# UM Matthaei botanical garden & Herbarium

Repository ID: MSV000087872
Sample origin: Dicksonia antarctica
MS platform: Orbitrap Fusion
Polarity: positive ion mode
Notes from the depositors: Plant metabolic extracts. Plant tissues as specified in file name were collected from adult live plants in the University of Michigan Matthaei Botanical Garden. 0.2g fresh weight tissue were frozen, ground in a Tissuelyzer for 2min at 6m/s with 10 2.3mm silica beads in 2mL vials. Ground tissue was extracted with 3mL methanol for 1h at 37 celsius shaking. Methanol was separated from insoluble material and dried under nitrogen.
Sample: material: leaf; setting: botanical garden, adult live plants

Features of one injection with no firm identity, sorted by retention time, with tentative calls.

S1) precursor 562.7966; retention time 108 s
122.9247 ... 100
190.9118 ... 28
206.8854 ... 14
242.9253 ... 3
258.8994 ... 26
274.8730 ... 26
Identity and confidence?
Likely inorganic or metal-containing ion. Confidence 0.80.

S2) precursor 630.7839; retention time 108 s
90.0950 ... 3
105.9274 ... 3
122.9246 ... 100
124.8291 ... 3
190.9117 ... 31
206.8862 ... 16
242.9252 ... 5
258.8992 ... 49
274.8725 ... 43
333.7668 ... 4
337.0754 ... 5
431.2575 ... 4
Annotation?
Likely inorganic or metal-containing ion. Confidence 0.80.

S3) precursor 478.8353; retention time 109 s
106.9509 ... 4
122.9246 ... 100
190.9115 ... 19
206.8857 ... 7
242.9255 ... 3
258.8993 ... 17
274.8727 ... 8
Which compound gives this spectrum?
Likely inorganic or metal-containing ion. Confidence 0.80.

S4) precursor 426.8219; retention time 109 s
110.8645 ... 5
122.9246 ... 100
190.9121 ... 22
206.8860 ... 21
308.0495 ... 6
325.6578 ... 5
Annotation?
Likely inorganic or metal-containing ion. Confidence 0.80.

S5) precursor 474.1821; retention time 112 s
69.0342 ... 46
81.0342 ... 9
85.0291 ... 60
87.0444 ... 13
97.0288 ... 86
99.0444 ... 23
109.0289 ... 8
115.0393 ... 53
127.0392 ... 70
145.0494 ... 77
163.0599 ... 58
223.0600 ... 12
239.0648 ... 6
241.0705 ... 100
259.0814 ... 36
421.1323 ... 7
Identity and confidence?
Ion formula probably C17H32NO14+. Confidence 0.69.
Peaks:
- 69.0342 C4H5O+
- 81.0342 C5H5O+
- 85.0291 C4H5O2+
- 87.0444 C4H7O2+
- 97.0288 C5H5O2+
- 99.0444 C5H7O2+
- 109.0289 C6H5O2+
- 115.0393 C5H7O3+
- 127.0392 C6H7O3+
- 145.0494 C6H9O4+
- 163.0599 C6H11O5+
- 223.0600 C11H11O5+
- 241.0705 C11H13O6+
- 259.0814 C11H15O7+
- 421.1323 C17H25O12+
Structure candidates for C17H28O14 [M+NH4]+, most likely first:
- 5% OCC1OC(OC2C(O)C3OC(CO)C2OC2OC(CO)C(O)C2O3)C(O)C(O)C1O
- 5% COC(=O)CCC(=O)OCC1OC(CO)(OC2OC(CO)C(O)C(O)C2O)C(O)C1O
- 3% CC(=O)OCC1(OC2OC(CO)C(O)C(O)C2O)OC(CO)C(O)C1OC(=O)C(C)O
- 87% none of these

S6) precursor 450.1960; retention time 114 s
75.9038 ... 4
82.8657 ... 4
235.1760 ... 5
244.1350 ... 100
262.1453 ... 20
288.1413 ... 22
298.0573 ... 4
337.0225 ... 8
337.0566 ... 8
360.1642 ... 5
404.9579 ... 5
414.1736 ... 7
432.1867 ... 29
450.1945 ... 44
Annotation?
Ion formula probably C19H32NO11+. A better scan would help confirm this.

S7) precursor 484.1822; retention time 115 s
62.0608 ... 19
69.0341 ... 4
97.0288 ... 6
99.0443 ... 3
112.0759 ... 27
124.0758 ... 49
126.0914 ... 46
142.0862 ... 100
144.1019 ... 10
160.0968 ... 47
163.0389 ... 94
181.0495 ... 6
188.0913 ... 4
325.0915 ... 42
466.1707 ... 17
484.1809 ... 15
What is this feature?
Ion C22H30NO11+, likely [M+H]+ of C22H29NO11; structure open. Confidence 0.81.
Peaks:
- 62.0608 C2H8NO+
- 69.0341 C4H5O+
- 97.0288 C5H5O2+
- 112.0759 C6H10NO+
- 124.0758 C7H10NO+
- 126.0914 C7H12NO+
- 142.0862 C7H12NO2+
- 144.1019 C7H14NO2+
- 160.0968 C7H14NO3+
- 181.0495 C9H9O4+
- 325.0915 C15H17O8+
- 466.1707 C22H28NO10+
- 484.1809 C22H30NO11+ precursor

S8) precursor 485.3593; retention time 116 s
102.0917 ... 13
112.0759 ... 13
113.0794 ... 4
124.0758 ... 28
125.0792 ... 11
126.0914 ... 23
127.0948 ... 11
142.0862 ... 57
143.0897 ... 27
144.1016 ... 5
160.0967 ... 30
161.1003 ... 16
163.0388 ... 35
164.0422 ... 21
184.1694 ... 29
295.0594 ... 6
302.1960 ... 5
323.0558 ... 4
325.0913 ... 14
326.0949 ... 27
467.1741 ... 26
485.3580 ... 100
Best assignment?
[M+H]+ of C26H48N2O6; best candidate, uncertain: CC1(C)CC(OC(=O)CCC(=O)OC2CC(C)(C)N(CCO)C(C)(C)C2)CC(C)(C)N1CCO. A better scan would help confirm this. Confidence 0.58.
Peaks:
- 102.0917 C5H12NO+
- 112.0759 C6H10NO+
- 124.0758 C7H10NO+
- 126.0914 C7H12NO+
- 142.0862 C7H12NO2+
- 144.1016 C7H14NO2+
- 160.0967 C7H14NO3+
- 184.1694 C11H22NO+
- 302.1960 C15H28NO5+
- 485.3580 C26H49N2O6+ precursor
Structure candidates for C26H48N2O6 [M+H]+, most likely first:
- 58% CC1(C)CC(OC(=O)CCC(=O)OC2CC(C)(C)N(CCO)C(C)(C)C2)CC(C)(C)N1CCO
- 4% CCON1C(C)(C)CC(OC(=O)CCC(=O)OC2CC(C)(C)N(OCC)C(C)(C)C2)CC1(C)C
- 38% none of these

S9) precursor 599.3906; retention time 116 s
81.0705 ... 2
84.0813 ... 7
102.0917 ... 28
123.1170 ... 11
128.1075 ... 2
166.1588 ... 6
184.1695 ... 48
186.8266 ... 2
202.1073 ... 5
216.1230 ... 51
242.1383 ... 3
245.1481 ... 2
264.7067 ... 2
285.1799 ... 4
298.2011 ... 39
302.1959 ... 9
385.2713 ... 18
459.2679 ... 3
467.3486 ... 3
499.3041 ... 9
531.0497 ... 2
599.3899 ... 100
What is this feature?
Ion formula probably C31H55N2O9+. Confidence 0.67.
Peaks:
- 81.0705 C6H9+
- 84.0813 C5H10N+
- 102.0917 C5H12NO+
- 123.1170 C9H15+
- 128.1075 C7H14NO+
- 166.1588 C11H20N+
- 184.1695 C11H22NO+
- 202.1073 C9H16NO4+
- 216.1230 C10H18NO4+
- 242.1383 C12H20NO4+
- 285.1799 C14H25N2O4+
- 298.2011 C16H28NO4+
- 302.1959 C15H28NO5+
- 385.2713 C20H37N2O5+
- 467.3486 C26H47N2O5+
- 599.3899 C31H55N2O9+ precursor

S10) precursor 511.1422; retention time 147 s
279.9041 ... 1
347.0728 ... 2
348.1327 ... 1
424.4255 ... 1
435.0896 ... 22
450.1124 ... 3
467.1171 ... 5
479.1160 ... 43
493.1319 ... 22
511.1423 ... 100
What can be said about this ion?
Ion formula probably C21H28NaO13+. Confidence 0.62.
Peaks:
- 347.0728 C15H16NaO8+
- 435.0896 C18H20NaO11+
- 479.1160 C20H24NaO12+
- 493.1319 C21H26NaO12+
- 511.1423 C21H28NaO13+ precursor

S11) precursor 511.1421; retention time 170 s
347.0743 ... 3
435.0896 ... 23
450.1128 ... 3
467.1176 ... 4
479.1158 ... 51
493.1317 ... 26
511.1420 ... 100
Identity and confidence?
Ion formula probably C21H28NaO13+. Confidence 0.62.
Peaks:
- 347.0743 C15H16NaO8+
- 435.0896 C18H20NaO11+
- 479.1158 C20H24NaO12+
- 493.1317 C21H26NaO12+
- 511.1420 C21H28NaO13+ precursor

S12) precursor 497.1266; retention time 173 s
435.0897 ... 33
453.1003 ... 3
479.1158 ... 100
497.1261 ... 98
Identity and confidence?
Ion formula probably C20H26NaO13+. This ion alone may not settle the call. Confidence 0.86.
Peaks:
- 435.0897 C18H20NaO11+
- 479.1158 C20H24NaO12+
- 497.1261 C20H26NaO13+ precursor

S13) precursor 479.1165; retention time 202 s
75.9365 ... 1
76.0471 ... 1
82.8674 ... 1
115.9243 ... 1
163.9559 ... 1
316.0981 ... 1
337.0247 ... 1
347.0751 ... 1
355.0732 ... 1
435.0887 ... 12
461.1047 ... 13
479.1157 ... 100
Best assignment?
Neutral losses: H2O to 461.1047, C5H8O4 to 347.0751. No confident formula. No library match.

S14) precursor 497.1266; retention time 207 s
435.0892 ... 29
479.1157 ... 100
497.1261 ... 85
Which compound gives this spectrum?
Ion formula probably C20H26NaO13+. A better scan would help confirm this. Confidence 0.69.
Peaks:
- 435.0892 C18H20NaO11+
- 479.1157 C20H24NaO12+
- 497.1261 C20H26NaO13+ precursor

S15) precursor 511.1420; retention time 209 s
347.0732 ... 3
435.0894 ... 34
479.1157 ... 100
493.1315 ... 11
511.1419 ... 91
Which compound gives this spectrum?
Ion formula probably C21H28NaO13+. Confidence 0.62.
Peaks:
- 435.0894 C18H20NaO11+
- 479.1157 C20H24NaO12+
- 493.1315 C21H26NaO12+
- 511.1419 C21H28NaO13+ precursor
